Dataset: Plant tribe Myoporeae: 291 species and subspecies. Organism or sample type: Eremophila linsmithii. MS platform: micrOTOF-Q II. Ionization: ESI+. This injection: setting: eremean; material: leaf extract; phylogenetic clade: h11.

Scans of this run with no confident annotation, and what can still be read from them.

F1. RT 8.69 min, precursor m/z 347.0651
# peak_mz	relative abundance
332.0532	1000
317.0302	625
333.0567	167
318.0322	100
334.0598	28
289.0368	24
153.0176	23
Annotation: Reads as metal adduct ion. This scan alone may not settle the call. Confidence 0.66.

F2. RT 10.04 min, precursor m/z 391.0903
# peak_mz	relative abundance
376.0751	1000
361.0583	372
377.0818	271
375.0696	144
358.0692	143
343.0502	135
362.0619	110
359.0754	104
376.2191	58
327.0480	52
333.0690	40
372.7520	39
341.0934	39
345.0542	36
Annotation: Reads as metal adduct ion. Confidence 0.60.

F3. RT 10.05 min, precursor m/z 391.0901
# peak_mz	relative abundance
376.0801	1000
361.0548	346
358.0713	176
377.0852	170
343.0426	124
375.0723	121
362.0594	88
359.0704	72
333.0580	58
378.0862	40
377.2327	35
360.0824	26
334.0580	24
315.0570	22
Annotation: Reads as metal adduct ion. Confidence 0.60.

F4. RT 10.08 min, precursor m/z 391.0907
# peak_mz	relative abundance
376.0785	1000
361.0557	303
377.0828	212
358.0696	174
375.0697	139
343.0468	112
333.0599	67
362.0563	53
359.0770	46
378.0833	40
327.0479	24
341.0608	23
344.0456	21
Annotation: Reads as metal adduct ion. Confidence 0.60.

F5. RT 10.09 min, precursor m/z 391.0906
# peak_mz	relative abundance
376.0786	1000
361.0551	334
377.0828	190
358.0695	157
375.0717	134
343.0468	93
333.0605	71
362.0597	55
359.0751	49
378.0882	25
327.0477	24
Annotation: Reads as metal adduct ion. Confidence 0.60.

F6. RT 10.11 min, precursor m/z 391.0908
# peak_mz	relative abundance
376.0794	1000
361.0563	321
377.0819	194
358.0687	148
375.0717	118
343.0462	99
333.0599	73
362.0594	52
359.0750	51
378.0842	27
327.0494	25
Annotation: Reads as metal adduct ion. Confidence 0.60.

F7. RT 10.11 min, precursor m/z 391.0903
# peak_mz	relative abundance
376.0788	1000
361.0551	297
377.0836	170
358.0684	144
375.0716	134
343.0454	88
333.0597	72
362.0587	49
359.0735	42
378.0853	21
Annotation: Reads as metal adduct ion. Confidence 0.60.

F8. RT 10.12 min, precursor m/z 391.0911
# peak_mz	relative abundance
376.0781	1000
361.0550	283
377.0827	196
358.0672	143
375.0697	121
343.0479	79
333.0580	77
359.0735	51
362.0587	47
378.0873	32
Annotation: Reads as metal adduct ion. Confidence 0.60.

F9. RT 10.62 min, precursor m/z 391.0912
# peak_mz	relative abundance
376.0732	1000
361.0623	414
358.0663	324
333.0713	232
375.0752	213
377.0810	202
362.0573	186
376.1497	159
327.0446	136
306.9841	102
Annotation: Reads as metal adduct ion. Confidence 0.60.

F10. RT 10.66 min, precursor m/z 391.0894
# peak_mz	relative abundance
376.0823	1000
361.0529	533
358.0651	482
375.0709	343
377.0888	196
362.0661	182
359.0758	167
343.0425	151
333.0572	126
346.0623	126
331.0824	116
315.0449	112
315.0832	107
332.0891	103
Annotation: Reads as metal adduct ion. Confidence 0.60.

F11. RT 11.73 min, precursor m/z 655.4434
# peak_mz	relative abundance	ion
319.2269	1000	C20H31O3+
273.2235	649	C19H29O+
301.2167	644	C20H29O2+
320.2342	213
255.2123	205	C19H27+
302.2163	194
291.2320	188	C19H31O2+
274.2249	152
283.2041	107	C20H27O+
119.0856	99	C9H11+
245.1518	97	C16H21O2+
159.1158	76	C12H15+
161.1333	62	C12H17+
197.1335	58	C15H17+
Annotation: Tentative composition C36H63O10+. Confidence 0.51.

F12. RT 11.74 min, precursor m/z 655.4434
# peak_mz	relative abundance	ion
319.2262	1000	C20H31O3+
301.2163	760	C20H29O2+
273.2201	651	C19H29O+
320.2293	242
255.2121	178	C19H27+
302.2170	156
283.2053	138	C20H27O+
291.2339	113	C19H31O2+
274.2260	108
159.1154	73	C12H15+
121.1012	73	C9H13+
187.1456	71
161.1347	63
256.2118	61
Annotation: Tentative composition C36H63O10+. Confidence 0.51.

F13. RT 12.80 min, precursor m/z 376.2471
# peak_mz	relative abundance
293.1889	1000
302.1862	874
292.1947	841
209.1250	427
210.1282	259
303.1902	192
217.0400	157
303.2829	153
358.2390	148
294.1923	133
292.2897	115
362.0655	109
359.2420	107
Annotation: Tentative composition C22H34NO4+. This scan alone may not settle the call.

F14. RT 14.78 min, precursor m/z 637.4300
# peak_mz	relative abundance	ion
301.2182	1000	C20H29O2+
255.2144	405
283.2003	255
302.2249	193
81.0685	183	C6H9+
163.1477	124	C12H19+
199.1546	124
317.2086	109	C20H29O3+
119.0864	99	C9H11+
256.2197	97
283.2397	96	C21H31+
233.1538	78	C15H21O2+
221.1537	70	C14H21O2+
123.1158	67	C9H15+
Annotation: Tentative composition C36H61O9+. Confidence 0.74.

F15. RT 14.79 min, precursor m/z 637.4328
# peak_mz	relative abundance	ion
301.2148	1000	C20H29O2+
255.2084	423	C19H27+
302.2172	193
283.2055	136	C20H27O+
81.0691	117	C6H9+
199.1426	100
256.2114	85
219.1339	65
163.1456	64
161.1310	62	C12H17+
159.1230	59
109.1028	57	C8H13+
95.0866	52	C7H11+
273.2232	48	C19H29O+
Annotation: Tentative composition C36H61O9+. This scan alone may not settle the call. Confidence 0.73.

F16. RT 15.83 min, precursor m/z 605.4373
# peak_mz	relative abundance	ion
303.2298	1000	C20H31O2+
179.1078	741	C11H15O2+
233.1510	570	C15H21O2+
257.2276	481	C19H29+
285.2220	270	C20H29O+
83.0860	214	C6H11+
303.2955	205
304.2356	203
165.0945	193
221.1546	178	C14H21O2+
247.1695	174	C16H23O2+
109.1015	170	C8H13+
201.1572	168
187.1433	155
Annotation: Tentative composition C36H61O7+. This scan alone may not settle the call. Confidence 0.71.

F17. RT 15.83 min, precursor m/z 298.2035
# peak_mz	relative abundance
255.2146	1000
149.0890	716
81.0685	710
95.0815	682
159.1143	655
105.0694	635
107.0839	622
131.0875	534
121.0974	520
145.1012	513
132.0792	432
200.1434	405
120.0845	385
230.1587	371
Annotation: Tentative composition C16H28NO4+. This scan alone may not settle the call.

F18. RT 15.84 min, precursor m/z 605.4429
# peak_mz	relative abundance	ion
303.2297	1000	C20H31O2+
257.2250	701	C19H29+
179.1075	501	C11H15O2+
233.1517	379	C15H21O2+
247.1704	328	C16H23O2+
285.2218	326	C20H29O+
304.2334	252
219.1377	246	C14H19O2+
123.1149	202	C9H15+
187.1458	176	C14H19+
201.1658	154	C15H21+
193.1210	148	C12H17O2+
221.1517	139	C14H21O2+
83.0851	135	C6H11+
Annotation: Tentative composition C36H61O7+. This scan alone may not settle the call. Confidence 0.68.

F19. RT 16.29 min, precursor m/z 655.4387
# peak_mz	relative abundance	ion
301.2160	1000	C20H29O2+
159.1140	200
283.2081	175	C20H27O+
302.2158	174
151.1098	148	C10H15O+
255.2040	147
177.1289	125	C12H17O+
273.2335	119
95.0917	104
619.4155	103	C36H59O8+
319.2289	92	C20H31O3+
157.1053	89
273.2784	80	C17H37O2+
601.4214	76
Annotation: Tentative composition C36H63O10+. This scan alone may not settle the call. Confidence 0.84.

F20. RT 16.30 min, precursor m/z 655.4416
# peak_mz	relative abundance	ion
301.2154	1000	C20H29O2+
302.2199	302
273.2182	181	C19H29O+
255.2052	152
283.2019	149
159.1205	133
151.1128	132	C10H15O+
177.1290	120	C12H17O+
619.4732	109
284.2115	80
320.2302	75
217.1583	69	C15H21O+
601.4257	64	C33H61O9+
157.0992	55	C12H13+
Annotation: Tentative composition C36H63O10+. This scan alone may not settle the call. Confidence 0.84.

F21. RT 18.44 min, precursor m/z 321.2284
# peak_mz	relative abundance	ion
161.1327	1000	C12H17+
105.0691	808	C8H9+
81.0698	661	C6H9+
121.0972	601
85.0646	545	C5H9O+
95.0850	440	C7H11+
107.0848	339	C8H11+
119.0833	325
179.1421	302
135.1175	286	C10H15+
93.0745	272
159.1160	261	C12H15+
109.1008	222	C8H13+
162.1335	219
Annotation: Tentative composition C16H33O6+. The call may need more than this one scan. Confidence 0.72.

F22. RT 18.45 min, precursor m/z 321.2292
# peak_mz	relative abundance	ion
161.1321	1000	C12H17+
105.0700	726	C8H9+
121.1007	528	C9H13+
85.0637	498	C5H9O+
81.0699	445	C6H9+
95.0866	260	C7H11+
93.0691	237	C7H9+
135.1167	214	C10H15+
179.1406	212
107.0828	205
133.1002	180	C10H13+
162.1345	171
119.0836	170	C9H11+
159.1168	118	C12H15+
Annotation: Tentative composition C16H33O6+. The call may need more than this one scan. Confidence 0.65.

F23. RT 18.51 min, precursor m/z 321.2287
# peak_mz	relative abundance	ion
161.1326	1000	C12H17+
105.0699	647	C8H9+
85.0644	621	C5H9O+
121.1007	497	C9H13+
81.0699	427	C6H9+
95.0856	297	C7H11+
93.0678	276
119.0832	233
162.1365	228
159.1149	227	C12H15+
107.0864	215	C8H11+
133.0980	195
149.1365	180
135.1172	177	C10H15+
Annotation: Tentative composition C16H33O6+. The call may need more than this one scan. Confidence 0.56.

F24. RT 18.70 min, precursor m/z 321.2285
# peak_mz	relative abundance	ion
161.1313	1000	C12H17+
105.0694	614	C8H9+
85.0641	580	C5H9O+
81.0688	382	C6H9+
121.1015	335	C9H13+
93.0682	260	C7H9+
179.1384	236
133.0992	180	C10H13+
106.0703	177
119.0847	173	C9H11+
135.1164	162	C10H15+
162.1333	155
107.0875	134
123.1178	130	C9H15+
Annotation: Tentative composition C16H33O6+. The call may need more than this one scan. Confidence 0.66.

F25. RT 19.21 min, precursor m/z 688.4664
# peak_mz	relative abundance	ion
335.2188	1000	C20H31O4+
317.2045	300
336.2263	232
299.1942	107
319.2308	107
337.2433	75
303.2325	73	C20H31O2+
353.2459	72	C24H33O2+
301.2129	70	C20H29O2+
301.2644	68
299.2439	57
318.2126	57
245.2665	56
195.1314	56
Annotation: Tentative composition C36H66NO11+. This scan alone may not settle the call. Confidence 0.80.

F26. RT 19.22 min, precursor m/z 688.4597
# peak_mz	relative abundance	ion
335.2188	1000	C20H31O4+
336.2227	313
299.1984	195	C20H27O2+
317.2172	189
319.2242	180	C20H31O3+
169.1170	137
301.2192	127	C20H29O2+
353.2327	127	C20H33O5+
318.2070	80	C19H28NO3+
203.2167	78
354.2424	73	C23H32NO2+
254.2185	61
121.0999	60	C9H13+
123.1140	59
Annotation: Tentative composition C36H66NO11+. This scan alone may not settle the call. Confidence 0.80.

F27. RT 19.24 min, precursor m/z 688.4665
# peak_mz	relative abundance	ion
335.2178	1000	C20H31O4+
317.2123	332	C20H29O3+
336.2222	227
299.2320	148
301.2172	139	C20H29O2+
353.2187	115	C16H33O8+
303.2287	112	C20H31O2+
318.2080	107	C19H28NO3+
165.1378	101
209.1701	81
299.1906	81
637.4528	79
147.1054	69
319.2245	68	C20H31O3+
Annotation: Tentative composition C36H66NO11+. This scan alone may not settle the call. Confidence 0.80.

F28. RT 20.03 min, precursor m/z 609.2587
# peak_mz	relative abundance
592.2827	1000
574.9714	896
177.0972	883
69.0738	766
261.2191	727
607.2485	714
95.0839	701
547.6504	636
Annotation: Tentative composition C32H42NaO10+. This scan alone may not settle the call.

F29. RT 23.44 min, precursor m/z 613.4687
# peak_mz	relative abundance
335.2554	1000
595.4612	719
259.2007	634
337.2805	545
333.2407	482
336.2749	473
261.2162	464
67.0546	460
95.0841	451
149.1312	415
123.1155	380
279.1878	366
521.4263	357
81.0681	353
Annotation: Tentative composition C35H65O8+.
